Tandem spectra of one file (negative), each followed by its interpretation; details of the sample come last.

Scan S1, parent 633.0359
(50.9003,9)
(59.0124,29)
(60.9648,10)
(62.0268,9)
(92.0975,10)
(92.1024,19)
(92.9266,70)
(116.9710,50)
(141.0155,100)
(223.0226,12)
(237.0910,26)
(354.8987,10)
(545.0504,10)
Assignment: Reads as salt cluster ion (C16H24O16Na7-). This scan alone may not settle the call. Confidence 0.81. The spectrum may be mixed. It comes off at 20 s. Energy setting: 32.5.

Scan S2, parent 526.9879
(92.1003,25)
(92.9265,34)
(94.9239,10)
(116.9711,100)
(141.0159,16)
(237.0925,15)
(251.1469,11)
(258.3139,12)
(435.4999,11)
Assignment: Likely inorganic or metal-containing ion. This scan alone may not settle the call. Confidence 0.78. It comes off at 20 s. Energy setting: 32.5.

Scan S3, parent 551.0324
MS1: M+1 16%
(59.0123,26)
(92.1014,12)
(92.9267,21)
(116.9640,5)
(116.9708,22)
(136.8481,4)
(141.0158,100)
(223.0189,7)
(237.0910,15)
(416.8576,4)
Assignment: Reads as salt cluster ion (C14H21O14Na6-). Confidence 0.60. It comes off at 20 s. Energy setting: 32.5.

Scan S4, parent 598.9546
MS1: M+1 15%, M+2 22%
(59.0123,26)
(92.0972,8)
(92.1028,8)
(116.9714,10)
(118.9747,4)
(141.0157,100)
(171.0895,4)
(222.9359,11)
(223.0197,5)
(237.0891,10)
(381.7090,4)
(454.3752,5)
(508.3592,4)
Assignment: Reads as salt cluster ion (C12H21O16PNa3K2-). Confidence 0.83. It comes off at 20 s. Energy setting: 32.5.

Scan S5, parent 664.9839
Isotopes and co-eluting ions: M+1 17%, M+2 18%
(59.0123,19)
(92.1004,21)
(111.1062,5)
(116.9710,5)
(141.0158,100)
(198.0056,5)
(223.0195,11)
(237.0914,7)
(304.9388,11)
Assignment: Reads as salt cluster ion (C14H24O18PNa5K-). Confidence 0.81. It comes off at 20 s. Energy setting: 32.5.

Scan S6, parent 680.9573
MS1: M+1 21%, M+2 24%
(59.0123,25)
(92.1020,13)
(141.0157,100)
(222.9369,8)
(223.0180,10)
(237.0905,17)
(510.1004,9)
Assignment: Reads as salt cluster ion (C14H24O18PNa4K2-). Confidence 0.81. It comes off at 20 s. Energy setting: 32.5.

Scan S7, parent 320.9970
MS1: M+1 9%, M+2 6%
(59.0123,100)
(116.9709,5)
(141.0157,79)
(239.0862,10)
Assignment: Reads as salt cluster ion (C8H12O8Na2K-). Confidence 0.97. It comes off at 20 s. Energy setting: 32.5.

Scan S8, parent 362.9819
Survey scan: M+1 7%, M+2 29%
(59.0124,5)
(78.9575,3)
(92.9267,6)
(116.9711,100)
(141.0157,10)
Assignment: Reads as salt cluster ion (C8H12O8ClNa4-). Confidence 0.97. It comes off at 20 s. Energy setting: 32.5.

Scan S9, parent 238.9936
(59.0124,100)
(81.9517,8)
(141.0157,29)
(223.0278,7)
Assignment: Reads as salt cluster ion (C4H9O8PNa-). Confidence 0.97. The spectrum may be mixed. It comes off at 21 s. Energy setting: 32.5.

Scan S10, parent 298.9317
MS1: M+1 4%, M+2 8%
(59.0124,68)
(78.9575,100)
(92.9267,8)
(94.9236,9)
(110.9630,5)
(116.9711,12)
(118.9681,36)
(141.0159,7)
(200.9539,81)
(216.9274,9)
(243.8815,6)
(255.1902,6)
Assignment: Likely inorganic or metal-containing ion. Confidence 0.80. It comes off at 21 s. Energy setting: 32.5.

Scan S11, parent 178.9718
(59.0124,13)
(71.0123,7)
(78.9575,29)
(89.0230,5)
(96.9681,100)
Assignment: Reads as salt cluster ion (C2H5O6PNa-). Confidence 0.96. The spectrum may be mixed. It comes off at 21 s. Energy setting: 32.5.

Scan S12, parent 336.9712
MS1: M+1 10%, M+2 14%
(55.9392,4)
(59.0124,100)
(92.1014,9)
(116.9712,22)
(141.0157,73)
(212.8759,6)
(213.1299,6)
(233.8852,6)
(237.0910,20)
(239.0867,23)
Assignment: Reads as salt cluster ion (C8H12O8NaK2-). Confidence 0.82. It comes off at 21 s. Energy setting: 32.5.

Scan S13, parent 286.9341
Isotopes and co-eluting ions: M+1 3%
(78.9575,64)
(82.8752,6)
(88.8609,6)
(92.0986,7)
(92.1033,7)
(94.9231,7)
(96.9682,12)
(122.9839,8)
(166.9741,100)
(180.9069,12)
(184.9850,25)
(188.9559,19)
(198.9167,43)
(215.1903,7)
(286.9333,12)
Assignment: Composition C3H6NaO10P2-; not identified further. Another ion of the same compound would help confirm this. It comes off at 21 s. Energy setting: 32.5.

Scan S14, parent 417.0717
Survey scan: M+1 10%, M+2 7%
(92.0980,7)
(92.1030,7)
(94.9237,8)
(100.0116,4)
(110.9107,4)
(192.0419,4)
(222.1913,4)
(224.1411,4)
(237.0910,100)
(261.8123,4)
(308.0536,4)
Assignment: Ranked ion formulas (unconfirmed): C17H22ClN2O4S2- (50% of fragment height); C15H18N2O10P- (43% of fragment height). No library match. It comes off at 22 s. Energy setting: 32.5.

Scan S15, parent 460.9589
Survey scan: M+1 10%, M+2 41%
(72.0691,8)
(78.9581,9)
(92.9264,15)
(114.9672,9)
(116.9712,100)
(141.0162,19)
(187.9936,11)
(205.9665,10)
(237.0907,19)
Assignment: Likely inorganic or metal-containing ion. Confidence 0.80. It comes off at 22 s. Energy setting: 32.5.

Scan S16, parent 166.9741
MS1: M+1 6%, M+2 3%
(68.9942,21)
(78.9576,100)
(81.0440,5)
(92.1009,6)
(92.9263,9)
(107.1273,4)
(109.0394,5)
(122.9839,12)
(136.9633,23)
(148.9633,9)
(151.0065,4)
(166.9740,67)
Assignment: Likely inorganic or metal-containing ion. Confidence 0.80. It comes off at 22 s. Energy setting: 32.5.

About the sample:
Sample origin: Homo sapiens
MS platform: Thermo Q Exactive Orbitrap
This injection: extract: MeOH:MeCN:H2O (5:3:2); material: cultured CD34+-derived reticulocytes; method: lipidomics, negative mode
Dataset: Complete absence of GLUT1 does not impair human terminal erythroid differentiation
